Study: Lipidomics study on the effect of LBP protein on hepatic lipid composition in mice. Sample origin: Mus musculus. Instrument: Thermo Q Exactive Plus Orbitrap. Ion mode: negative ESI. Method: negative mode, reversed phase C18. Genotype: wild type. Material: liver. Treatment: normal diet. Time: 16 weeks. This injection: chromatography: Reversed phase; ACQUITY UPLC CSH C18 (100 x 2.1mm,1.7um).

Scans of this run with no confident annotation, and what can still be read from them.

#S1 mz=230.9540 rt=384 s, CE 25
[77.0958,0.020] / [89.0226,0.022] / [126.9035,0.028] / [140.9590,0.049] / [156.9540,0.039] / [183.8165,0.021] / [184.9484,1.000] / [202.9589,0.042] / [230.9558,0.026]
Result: Reads as inorganic or metal-containing ion. Confidence 0.80.

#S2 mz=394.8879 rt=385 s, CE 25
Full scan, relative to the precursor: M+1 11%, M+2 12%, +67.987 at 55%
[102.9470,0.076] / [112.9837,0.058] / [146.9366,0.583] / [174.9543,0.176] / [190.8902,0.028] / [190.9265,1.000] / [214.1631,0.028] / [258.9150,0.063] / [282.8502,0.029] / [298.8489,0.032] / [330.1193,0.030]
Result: Reads as inorganic or metal-containing ion. Confidence 0.80.

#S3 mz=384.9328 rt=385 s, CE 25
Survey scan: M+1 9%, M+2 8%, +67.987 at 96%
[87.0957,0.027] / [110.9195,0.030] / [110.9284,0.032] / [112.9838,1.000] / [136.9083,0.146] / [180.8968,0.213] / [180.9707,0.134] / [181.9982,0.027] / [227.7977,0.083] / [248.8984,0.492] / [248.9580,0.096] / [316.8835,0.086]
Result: Reads as inorganic or metal-containing ion. Confidence 0.80.

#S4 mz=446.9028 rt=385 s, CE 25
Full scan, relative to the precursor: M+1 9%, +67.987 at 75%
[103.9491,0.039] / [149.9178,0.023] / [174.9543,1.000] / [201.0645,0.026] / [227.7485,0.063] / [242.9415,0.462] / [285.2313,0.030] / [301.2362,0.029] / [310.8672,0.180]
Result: Reads as inorganic or metal-containing ion. Confidence 0.80.

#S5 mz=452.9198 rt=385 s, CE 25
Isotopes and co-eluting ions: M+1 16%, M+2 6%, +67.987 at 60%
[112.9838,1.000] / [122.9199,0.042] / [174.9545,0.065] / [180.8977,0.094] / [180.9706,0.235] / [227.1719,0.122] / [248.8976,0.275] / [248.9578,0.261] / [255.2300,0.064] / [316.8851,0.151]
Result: Reads as inorganic or metal-containing ion. Confidence 0.80.

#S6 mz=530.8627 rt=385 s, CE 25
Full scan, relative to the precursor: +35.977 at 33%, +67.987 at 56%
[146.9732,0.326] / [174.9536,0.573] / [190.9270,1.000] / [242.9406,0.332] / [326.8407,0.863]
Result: Reads as inorganic or metal-containing ion. Confidence 0.80.

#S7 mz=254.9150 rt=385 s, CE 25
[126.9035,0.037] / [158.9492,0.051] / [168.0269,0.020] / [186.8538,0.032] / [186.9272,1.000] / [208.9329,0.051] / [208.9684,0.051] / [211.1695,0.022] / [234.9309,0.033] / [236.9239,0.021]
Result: Reads as inorganic or metal-containing ion. Confidence 0.80. The spectrum may be mixed.

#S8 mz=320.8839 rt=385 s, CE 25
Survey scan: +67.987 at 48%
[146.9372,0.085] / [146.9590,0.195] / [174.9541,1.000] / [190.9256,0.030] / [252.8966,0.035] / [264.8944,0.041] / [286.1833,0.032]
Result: Reads as inorganic or metal-containing ion. Confidence 0.80.

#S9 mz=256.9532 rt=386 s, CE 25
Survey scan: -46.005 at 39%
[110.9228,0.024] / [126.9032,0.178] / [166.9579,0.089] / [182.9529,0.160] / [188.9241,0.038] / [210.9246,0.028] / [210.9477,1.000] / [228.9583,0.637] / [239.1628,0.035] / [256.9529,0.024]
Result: Reads as inorganic or metal-containing ion. Confidence 0.80.

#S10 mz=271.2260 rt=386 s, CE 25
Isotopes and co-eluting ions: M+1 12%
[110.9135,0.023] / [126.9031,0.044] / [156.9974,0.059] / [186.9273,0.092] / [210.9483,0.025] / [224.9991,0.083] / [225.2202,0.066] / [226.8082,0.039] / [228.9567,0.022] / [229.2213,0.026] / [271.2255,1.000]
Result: Tentative composition C16H31O3-.

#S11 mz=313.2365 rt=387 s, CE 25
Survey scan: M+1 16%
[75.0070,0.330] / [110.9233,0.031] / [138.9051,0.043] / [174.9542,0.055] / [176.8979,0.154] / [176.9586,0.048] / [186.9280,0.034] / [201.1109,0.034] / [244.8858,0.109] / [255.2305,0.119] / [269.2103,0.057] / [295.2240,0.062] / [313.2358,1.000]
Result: C18H33O4-; most likely C18H34O4 as [M-H]-. No structure assigned.

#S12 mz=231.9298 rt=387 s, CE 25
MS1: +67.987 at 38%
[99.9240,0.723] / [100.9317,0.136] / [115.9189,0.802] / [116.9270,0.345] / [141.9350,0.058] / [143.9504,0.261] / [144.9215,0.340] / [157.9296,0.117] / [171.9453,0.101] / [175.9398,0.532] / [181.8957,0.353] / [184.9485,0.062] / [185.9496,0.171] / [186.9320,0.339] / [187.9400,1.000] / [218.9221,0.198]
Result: Reads as inorganic or metal-containing ion. Confidence 0.80.

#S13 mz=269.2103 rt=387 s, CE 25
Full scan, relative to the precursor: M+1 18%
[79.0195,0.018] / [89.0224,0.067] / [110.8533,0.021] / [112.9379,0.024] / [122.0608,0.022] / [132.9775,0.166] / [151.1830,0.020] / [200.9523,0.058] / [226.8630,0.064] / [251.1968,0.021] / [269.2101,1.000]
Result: Composition C16H29O3-; not identified further. This scan alone may not settle the call.

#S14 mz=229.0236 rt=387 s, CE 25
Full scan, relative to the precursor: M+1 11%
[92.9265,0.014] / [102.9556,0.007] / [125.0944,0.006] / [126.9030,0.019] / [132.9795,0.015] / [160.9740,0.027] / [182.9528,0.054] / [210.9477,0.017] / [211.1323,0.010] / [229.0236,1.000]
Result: Reads as inorganic or metal-containing ion. Confidence 0.80.

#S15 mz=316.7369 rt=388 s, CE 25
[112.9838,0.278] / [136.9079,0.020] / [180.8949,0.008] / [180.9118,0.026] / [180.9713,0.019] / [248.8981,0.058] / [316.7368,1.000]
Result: Reads as inorganic or metal-containing ion. Confidence 0.80.

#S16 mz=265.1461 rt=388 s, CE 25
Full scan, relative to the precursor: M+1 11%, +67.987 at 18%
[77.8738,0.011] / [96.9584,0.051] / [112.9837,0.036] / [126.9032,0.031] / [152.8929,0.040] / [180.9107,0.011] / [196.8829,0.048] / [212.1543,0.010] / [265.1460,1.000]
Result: Reads as inorganic or metal-containing ion. Confidence 0.80.

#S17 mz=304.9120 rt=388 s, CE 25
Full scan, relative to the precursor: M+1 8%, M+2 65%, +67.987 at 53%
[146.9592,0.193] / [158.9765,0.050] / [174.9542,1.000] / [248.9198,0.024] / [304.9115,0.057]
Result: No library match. Formula candidates: C5H4Cl2N2O7P- (62% of fragment height).

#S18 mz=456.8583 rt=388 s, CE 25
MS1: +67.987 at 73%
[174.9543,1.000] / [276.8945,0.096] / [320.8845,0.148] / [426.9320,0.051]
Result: Reads as inorganic or metal-containing ion. Confidence 0.80.

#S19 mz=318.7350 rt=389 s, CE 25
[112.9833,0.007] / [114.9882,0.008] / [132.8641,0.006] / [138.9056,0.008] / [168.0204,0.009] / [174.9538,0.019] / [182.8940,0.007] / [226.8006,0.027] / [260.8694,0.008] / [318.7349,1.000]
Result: Reads as inorganic or metal-containing ion. Confidence 0.65.

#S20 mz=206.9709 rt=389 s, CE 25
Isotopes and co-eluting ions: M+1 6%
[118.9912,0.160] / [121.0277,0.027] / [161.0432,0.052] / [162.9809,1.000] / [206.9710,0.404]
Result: Reads as inorganic or metal-containing ion. This scan alone may not settle the call. Confidence 0.78.

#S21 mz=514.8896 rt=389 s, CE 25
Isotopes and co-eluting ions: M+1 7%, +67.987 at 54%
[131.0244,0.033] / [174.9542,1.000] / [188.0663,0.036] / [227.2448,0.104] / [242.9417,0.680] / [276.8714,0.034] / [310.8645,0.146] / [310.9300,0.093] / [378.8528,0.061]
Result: Reads as inorganic or metal-containing ion. Confidence 0.80.

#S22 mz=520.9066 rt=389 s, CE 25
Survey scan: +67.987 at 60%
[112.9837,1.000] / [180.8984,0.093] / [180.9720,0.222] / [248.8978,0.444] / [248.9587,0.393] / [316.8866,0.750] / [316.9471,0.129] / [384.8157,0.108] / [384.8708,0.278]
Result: Reads as inorganic or metal-containing ion. Confidence 0.80.

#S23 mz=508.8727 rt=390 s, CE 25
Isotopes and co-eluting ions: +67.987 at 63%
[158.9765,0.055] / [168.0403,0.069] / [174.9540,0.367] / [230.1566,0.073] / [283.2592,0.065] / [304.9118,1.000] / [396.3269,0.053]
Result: Reads as inorganic or metal-containing ion. Confidence 0.80.

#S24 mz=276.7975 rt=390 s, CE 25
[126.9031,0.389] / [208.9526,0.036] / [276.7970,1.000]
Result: Reads as inorganic or metal-containing ion. This scan alone may not settle the call. Confidence 0.78.

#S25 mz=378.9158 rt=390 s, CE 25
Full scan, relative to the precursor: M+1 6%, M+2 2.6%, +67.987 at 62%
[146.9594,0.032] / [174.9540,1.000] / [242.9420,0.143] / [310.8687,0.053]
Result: Reads as inorganic or metal-containing ion. Confidence 0.80.
